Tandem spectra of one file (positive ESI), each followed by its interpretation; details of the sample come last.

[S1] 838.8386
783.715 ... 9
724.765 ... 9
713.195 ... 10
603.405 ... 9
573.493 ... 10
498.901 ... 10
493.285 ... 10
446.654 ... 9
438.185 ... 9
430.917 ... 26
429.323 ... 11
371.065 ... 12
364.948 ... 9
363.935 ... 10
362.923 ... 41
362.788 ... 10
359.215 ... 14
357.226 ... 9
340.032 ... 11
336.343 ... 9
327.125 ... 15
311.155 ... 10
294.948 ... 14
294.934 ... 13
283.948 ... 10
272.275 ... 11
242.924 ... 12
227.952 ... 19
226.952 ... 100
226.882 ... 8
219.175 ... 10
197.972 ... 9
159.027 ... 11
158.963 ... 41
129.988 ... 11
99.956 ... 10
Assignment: Likely salt cluster ion: C12H8O20F6Na11+. A better scan would help confirm this. (p = 0.87). Observed at 781 s.

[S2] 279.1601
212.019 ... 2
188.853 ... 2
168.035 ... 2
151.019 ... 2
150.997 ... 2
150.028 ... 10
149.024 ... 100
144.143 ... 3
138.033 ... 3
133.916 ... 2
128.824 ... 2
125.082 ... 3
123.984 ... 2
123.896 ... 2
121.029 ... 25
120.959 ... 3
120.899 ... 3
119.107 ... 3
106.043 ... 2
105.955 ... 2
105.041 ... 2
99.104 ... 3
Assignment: C16H23O4+; most likely C16H22O4 as [M+H]+. No structure assigned. (p = 0.87). Observed at 576 s.
Chance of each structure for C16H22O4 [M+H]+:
- 0.30 Dibutyl phthalate, CCCCOC(=O)c1ccccc1C(=O)OCCCC
- 0.08 Diisobutyl phthalate, CC(C)COC(=O)c1ccccc1C(=O)OCC(C)C
- 0.03 MEHP, CCCCC(CC)COC(=O)c1ccccc1C(=O)O
- 0.59 other
Peaks:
- 121.029 C7H5O2+
- 149.024 C8H5O3+

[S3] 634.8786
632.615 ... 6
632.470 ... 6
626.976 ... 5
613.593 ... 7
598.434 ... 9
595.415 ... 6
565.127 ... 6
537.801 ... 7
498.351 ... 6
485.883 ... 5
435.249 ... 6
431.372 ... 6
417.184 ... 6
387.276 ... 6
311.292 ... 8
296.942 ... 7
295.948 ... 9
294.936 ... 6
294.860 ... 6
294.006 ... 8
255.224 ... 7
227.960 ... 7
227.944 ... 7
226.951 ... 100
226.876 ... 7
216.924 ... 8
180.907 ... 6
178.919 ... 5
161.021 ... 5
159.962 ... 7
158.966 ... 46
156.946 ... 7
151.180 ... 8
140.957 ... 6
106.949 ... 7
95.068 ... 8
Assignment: Reads as inorganic or metal-containing ion. (p = 0.65). Observed at 778 s.

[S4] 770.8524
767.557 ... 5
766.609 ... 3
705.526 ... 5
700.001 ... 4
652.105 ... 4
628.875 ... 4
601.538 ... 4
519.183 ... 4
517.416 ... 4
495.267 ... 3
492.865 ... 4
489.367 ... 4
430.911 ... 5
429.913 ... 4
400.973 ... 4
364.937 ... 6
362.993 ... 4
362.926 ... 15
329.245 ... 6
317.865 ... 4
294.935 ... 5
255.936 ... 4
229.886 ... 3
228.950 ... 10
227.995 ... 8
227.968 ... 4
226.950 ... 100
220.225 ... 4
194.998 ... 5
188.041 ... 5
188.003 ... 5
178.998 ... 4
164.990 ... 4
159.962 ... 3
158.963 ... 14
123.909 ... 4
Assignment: Likely salt cluster ion: C11H7O18F6Na10+. A better scan would help confirm this. (p = 0.84). Observed at 818 s.

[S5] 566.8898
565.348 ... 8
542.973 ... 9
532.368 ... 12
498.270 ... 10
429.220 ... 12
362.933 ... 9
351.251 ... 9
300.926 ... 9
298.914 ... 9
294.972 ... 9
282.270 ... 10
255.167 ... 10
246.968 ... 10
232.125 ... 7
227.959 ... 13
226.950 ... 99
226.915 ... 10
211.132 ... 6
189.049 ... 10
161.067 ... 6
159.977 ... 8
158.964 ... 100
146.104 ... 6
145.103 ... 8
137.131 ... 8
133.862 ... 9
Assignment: Likely salt cluster ion: C8O8F12Na5+. A better scan would help confirm this. (p = 0.83). Observed at 771 s.

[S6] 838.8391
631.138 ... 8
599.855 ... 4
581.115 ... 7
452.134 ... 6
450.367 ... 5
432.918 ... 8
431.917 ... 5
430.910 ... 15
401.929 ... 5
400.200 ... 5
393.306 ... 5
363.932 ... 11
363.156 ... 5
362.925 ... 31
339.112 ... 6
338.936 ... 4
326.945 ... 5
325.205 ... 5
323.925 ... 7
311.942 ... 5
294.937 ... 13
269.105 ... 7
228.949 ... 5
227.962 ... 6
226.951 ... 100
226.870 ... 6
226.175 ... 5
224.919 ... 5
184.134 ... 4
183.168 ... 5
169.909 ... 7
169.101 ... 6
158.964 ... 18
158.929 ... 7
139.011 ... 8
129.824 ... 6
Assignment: Likely salt cluster ion: C12H12O24Na13+. A better scan would help confirm this. (p = 0.68). Observed at 818 s.

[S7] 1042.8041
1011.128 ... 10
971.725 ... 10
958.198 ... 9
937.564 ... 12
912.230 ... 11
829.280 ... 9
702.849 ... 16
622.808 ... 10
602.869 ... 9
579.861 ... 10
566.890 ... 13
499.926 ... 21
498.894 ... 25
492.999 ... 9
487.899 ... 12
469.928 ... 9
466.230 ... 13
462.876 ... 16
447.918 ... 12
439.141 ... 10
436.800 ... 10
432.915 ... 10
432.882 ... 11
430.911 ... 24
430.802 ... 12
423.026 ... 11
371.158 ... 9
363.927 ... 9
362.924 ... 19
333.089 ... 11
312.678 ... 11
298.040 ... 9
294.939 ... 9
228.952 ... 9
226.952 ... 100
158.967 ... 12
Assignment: Likely salt cluster ion: C12H19O31P2Na14+. A better scan would help confirm this. (p = 0.90). Observed at 798 s.

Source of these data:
Organism or sample type: Psychotria gracilenta
Mass spectrometer: impact
Preparation in this study: Plant extracts analysed at 10x, 20x or 100x dilution by LC-MS/MS on a Bruker impact QTOF.
Material: plant extract
Dose: 10x dilution
Project: Psychotria Plant Extracts
Tags: Psychotria, Plant
MassIVE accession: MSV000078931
